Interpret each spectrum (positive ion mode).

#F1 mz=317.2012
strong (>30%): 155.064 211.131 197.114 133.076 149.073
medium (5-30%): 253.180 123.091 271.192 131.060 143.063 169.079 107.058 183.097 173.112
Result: By mass alone: 133.076 C8H9N2+, 131.060 C8H7N2+. No formula scored well. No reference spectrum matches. RT = 285 s

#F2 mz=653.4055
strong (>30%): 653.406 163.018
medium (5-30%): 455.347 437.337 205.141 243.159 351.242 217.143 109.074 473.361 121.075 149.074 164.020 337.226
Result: No formula scored well. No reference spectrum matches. RT = 286 s

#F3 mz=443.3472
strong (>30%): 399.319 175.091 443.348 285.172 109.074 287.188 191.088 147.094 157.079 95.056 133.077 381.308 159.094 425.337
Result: No formula scored well. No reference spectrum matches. RT = 290 s

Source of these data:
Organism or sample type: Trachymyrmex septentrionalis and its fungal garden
Acquired on: impact HD
Sample metadata: chamber: top; material: fungus garden; latitude and longitude as deposited: 34.69 N, 78.62 W; extract: dichloromethane:methanol 2:1
Project: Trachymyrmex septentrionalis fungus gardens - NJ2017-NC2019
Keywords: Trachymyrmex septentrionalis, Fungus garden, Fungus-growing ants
